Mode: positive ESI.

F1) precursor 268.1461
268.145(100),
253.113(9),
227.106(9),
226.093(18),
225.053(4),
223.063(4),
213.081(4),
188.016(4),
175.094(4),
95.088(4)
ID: Best ion formula, uncertain: C16H18N3O+. A better scan would help confirm this. Elutes at 2.6 min.

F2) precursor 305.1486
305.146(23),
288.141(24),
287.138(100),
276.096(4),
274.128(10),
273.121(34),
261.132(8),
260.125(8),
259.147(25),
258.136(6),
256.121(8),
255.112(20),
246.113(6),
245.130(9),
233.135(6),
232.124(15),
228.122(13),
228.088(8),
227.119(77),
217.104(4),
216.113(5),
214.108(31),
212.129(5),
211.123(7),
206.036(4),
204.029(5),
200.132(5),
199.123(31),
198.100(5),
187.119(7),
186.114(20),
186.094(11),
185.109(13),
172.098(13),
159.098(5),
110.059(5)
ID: Best ion formula, uncertain: C16H21N2O4+. Confidence 0.58. Elutes at 2.7 min.
Fragment ions: 305.146 = C16H21N2O4+ precursor; 287.138 = C16H19N2O3+ (loss of H2O); 273.121 = C15H17N2O3+ (loss of CH4O); 255.112 = C15H15N2O2+ (loss of CH6O2); 246.113 = C14H16NO3+ (loss of C2H5NO); 245.130 = C14H17N2O2+ (loss of C2H4O2); 227.119 = C14H15N2O+ (loss of C2H6O3); 214.108 = C10H16NO4+ (loss of C6H5N); 212.129 = C11H18NO3+ (loss of C5H3NO); 211.123 = C14H15N2+ (loss of C2H6O4); 204.029 = C10H6NO4+; 199.123 = C13H15N2+; 186.114 = C9H16NO3+; 185.109 = C12H13N2+; 172.098 = C8H14NO3+; 110.059 = C6H8NO+

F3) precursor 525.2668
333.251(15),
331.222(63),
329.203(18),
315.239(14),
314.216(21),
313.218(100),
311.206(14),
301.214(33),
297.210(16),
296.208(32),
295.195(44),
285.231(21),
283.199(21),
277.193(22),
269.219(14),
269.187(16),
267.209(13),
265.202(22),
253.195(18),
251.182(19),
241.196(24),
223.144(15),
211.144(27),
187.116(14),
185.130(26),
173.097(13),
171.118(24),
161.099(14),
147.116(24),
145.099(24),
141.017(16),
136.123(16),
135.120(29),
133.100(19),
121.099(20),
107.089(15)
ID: Best ion formula, uncertain: C27H41O10+. Confidence 0.59. Elutes at 3.5 min.
Fragment ions: 313.218 = C21H29O2+; 311.206 = C14H31O7+; 301.214 = C20H29O2+; 277.193 = C21H25+; 269.187 = C19H25O+; 267.209 = C20H27+; 265.202 = C13H29O5+; 253.195 = C19H25+; 241.196 = C18H25+; 185.130 = C14H17+; 173.097 = C12H13O+; 171.118 = C13H15+; 147.116 = C11H15+; 145.099 = C11H13+; 141.017 = C6H5O4+; 133.100 = C10H13+
Candidates for C27H40O10 [M+H]+, with the chance of each: CC12CC(=O)C3C(CCC4CC(OC5OC(C(=O)O)C(O)C(O)C5O)CCC43C)C1CCC2C(=O)CO: 30%; something else: 70%

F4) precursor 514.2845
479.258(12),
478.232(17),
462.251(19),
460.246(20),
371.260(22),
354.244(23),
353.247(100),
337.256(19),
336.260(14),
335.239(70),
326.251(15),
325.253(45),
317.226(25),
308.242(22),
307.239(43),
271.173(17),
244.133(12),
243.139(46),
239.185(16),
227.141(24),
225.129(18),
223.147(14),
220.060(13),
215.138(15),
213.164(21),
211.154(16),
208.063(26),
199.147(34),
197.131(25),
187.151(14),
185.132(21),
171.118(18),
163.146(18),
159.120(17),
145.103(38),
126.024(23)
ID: [M+H]+ of C26H43NO7S, probably CC(CCC(=O)NCCS(=O)(=O)O)C1CCC2C3C(O)CC4CC(O)CCC4(C)C3CC(=O)C12C. Likely class: Steroids and steroid derivatives. Confidence 0.75. Elutes at 3.6 min.
Fragment ions: 462.251 = C22H40NO7S+ (loss of C4H4); 353.247 = C24H33O2+; 326.251 = C19H36NOS+; 317.226 = C24H29+; 307.239 = C23H31+; 271.173 = C15H27O2S+; 244.133 = C15H18NO2+; 239.185 = C15H27S+; 227.141 = C16H19O+; 223.147 = C17H19+; 220.060 = C11H10NO4+; 213.164 = C16H21+; 208.063 = C7H14NO4S+ from *C(C)CCC(=O)NCCS(=O)(=O)O; 199.147 = C15H19+; 197.131 = C15H17+; 187.151 = C11H23S+; 185.132 = C14H17+; 171.118 = C10H19S+; 159.120 = C9H19S+; 145.103 = C8H17S+
Candidates for C26H43NO7S [M+H]+, with the chance of each: CC(CCC(=O)NCCS(=O)(=O)O)C1CCC2C3C(O)CC4CC(O)CCC4(C)C3CC(=O)C12C: 75%; something else: 25%

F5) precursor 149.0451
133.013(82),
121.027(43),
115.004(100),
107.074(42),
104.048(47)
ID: Best ion formula, uncertain: C5H9O5+. Confidence 0.51. Elutes at 3.2 min.
Fragment ions: 133.013 = C4H5O5+ (loss of CH4); 115.004 = C4H3O4+ (loss of CH6O)

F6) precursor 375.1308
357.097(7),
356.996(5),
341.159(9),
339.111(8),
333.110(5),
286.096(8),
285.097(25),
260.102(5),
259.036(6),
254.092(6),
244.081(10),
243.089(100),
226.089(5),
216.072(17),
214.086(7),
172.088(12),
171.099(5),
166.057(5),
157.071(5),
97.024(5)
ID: C17H19N4O6+; most likely C17H18N4O6 as [M+H]+. No structure assigned. Likely class: Pteridines and derivatives. A better scan would help confirm this. Confidence 0.90. Elutes at 2.9 min.
Fragment ions: 339.111 = C17H15N4O4+ (loss of 2 H2O); 333.110 = C16H17N2O6+ (loss of CH2N2); 285.097 = C14H13N4O3+ (loss of C3H6O3); 260.102 = C13H14N3O3+; 259.036 = C12H7N2O5+; 254.092 = C14H12N3O2+; 244.081 = C10H14NO6+; 214.086 = C13H12NO2+; 157.071 = C5H9N4O2+
Candidates for C17H18N4O6 [M+H]+, with the chance of each: Cc1cc2nc3c(=O)[nH]c(=O)nc-3n(CC(O)C(O)C(=O)CO)c2cc1C: 24%; Cc1cc2nc3c(=O)[nH]c(=O)nc-3n(CC3OC(O)C(O)C3O)c2cc1C: 6%; something else: 70%

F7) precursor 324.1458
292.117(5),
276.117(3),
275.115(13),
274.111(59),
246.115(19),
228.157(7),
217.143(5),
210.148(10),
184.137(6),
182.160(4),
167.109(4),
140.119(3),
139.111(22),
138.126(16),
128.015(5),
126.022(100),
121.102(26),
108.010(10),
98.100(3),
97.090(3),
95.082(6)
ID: Best ion formula, uncertain: C13H26NO6S+. Likely class: Fatty Acyls. Confidence 0.59. Elutes at 3.6 min.
Fragment ions: 274.111 = C12H20NO4S+ (loss of CH6O2); 246.115 = C11H20NO3S+ (loss of C2H6O3); 228.157 = C12H22NO3+ (loss of CH4O3S); 217.143 = C11H21O4+; 210.148 = C12H20NO2+; 139.111 = C9H15O+; 128.015 = C5H6NOS+; 126.022 = C2H8NO3S+; 121.102 = C9H13+
Candidates for C13H25NO6S [M+H]+, with the chance of each: COC(=O)CCCCCCCCC(=O)NCCS(=O)(=O)O (in silico): 10%; O=C(O)CCCCCCCCCC(=O)NCCS(=O)(=O)O (in silico): 3%; something else: 87%

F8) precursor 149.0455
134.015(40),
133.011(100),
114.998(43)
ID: Best ion formula, uncertain: C5H9O5+. Another ion of the same compound would help confirm this. Much of the strong signal is not assigned to this ion. Elutes at 3.1 min.

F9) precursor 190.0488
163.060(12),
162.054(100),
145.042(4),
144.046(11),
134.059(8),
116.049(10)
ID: [M+H]+ of C10H7NO3, probably Kynurenic acid, O=C(O)c1cc(=O)c2ccccc2[nH]1. Likely class: Quinolines and derivatives. Confidence 0.80. Elutes at 1.8 min.
Fragment ions: 162.054 = C9H8NO2+ (loss of CO); 144.046 = C9H6NO+ (loss of CH2O2); 134.059 = C8H8NO+ (loss of C2O2); 116.049 = C8H6N+ (loss of C2H2O3)
Candidates for C10H7NO3 [M+H]+, with the chance of each: Kynurenic acid, O=C(O)c1cc(=O)c2ccccc2[nH]1: 80%; 8-hydroxy-2-quinolinecarboxylic acid, O=C(O)c1ccc2cccc(O)c2n1: 5%; something else: 15%

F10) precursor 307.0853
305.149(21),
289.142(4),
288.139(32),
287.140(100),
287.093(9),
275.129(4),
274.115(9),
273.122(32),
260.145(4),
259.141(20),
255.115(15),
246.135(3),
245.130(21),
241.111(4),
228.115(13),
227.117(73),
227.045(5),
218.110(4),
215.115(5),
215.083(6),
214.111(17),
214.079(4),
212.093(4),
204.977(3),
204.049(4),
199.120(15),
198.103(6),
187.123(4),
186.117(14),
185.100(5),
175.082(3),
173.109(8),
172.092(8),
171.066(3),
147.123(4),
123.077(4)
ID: Best ion formula, uncertain: C13H15N4O3S+. Much of the strong signal is not assigned to this ion. Elutes at 2.7 min.

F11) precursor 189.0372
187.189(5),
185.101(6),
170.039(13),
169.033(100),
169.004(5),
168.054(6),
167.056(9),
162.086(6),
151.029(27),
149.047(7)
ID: Best ion formula, uncertain: C5H10NaO6+. Another ion of the same compound would help confirm this. Much of the strong signal is not assigned to this ion. Elutes at 3.1 min.

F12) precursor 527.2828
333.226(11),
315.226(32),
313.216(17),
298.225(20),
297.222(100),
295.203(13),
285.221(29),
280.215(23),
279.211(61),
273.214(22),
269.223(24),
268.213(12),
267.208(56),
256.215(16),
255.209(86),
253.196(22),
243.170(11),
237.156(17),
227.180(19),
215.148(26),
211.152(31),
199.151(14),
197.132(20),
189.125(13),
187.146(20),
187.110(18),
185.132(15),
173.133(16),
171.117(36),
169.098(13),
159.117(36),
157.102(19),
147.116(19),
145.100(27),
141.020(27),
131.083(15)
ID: C27H43O10+; most likely C27H42O10 as [M+H]+. No structure assigned. Likely class: Steroids and steroid derivatives. Confidence 0.84. Elutes at 3.7 min.
Fragment ions: 333.226 = C17H33O6+; 313.216 = C21H29O2+; 297.222 = C21H29O+; 285.221 = C20H29O+; 279.211 = C21H27+; 267.208 = C20H27+; 255.209 = C19H27+; 253.196 = C19H25+; 227.180 = C17H23+; 197.132 = C15H17+; 189.125 = C13H17O+; 187.110 = C13H15O+; 185.132 = C14H17+; 173.133 = C13H17+; 171.117 = C13H15+; 159.117 = C12H15+; 157.102 = C12H13+; 147.116 = C11H15+; 145.100 = C11H13+; 141.020 = C6H5O4+

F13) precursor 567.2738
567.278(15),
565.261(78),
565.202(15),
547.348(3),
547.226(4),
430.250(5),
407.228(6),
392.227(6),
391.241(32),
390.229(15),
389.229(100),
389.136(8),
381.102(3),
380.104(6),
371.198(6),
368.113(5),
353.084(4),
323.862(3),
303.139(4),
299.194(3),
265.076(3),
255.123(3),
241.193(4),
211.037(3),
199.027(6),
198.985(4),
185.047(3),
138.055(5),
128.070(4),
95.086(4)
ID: C27H44NaO11+; most likely C27H44O11 as [M+Na]+. No structure assigned. A better scan would help confirm this. Confidence 0.81. Elutes at 3.6 min.
Fragment ions: 567.278 = C27H44NaO11+ precursor; 391.241 = C21H36NaO5+; 353.084 = C14H18NaO9+

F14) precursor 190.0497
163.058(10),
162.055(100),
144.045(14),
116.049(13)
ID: [M+H]+ of C10H7NO3, probably Kynurenic acid, O=C(O)c1cc(=O)c2ccccc2[nH]1. Likely class: Quinolines and derivatives. Confidence 0.80. Elutes at 1.2 min.
Fragment ions: 162.055 = C9H8NO2+ (loss of CO); 144.045 = C9H6NO+ (loss of CH2O2); 116.049 = C8H6N+ (loss of C2H2O3)
Candidates for C10H7NO3 [M+H]+, with the chance of each: Kynurenic acid, O=C(O)c1cc(=O)c2ccccc2[nH]1: 80%; 8-hydroxy-2-quinolinecarboxylic acid, O=C(O)c1ccc2cccc(O)c2n1: 5%; something else: 15%

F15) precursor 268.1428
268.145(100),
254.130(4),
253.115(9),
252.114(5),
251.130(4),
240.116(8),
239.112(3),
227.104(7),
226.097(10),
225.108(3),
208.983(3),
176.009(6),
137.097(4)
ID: Best ion formula, uncertain: C16H18N3O+. A better scan would help confirm this. Elutes at 2.6 min.

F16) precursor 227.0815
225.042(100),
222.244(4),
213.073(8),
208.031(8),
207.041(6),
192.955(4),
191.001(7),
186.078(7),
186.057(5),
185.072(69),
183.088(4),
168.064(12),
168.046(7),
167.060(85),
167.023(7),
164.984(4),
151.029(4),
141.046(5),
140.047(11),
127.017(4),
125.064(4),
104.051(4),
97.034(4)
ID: C13H11N2O2+; most likely C13H10N2O2 as [M+H]+. No structure assigned. A better scan would help confirm this. Confidence 0.90. Elutes at 3.5 min.
Fragment ions: 185.072 = C11H9N2O+ (loss of C2H2O); 167.060 = C11H7N2+ (loss of C2H4O2); 141.046 = C9H5N2+ (loss of C4H6O2)
Candidates for C13H10N2O2 [M+H]+, with the chance of each: methyl 9H-pyrido[3,4-b]indole-3-carboxylate, COC(=O)c1cc2c(cn1)[nH]c1ccccc12: 41%; COC(=O)c1nccc2c1[nH]c1ccccc12: 16%; something else: 43%

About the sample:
Source given for the study: animalia
Mass spectrometer: maXis
Preparation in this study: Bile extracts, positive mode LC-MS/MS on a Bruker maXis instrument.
Material: bile
Method: positive mode LC-MS/MS, maXis
Title: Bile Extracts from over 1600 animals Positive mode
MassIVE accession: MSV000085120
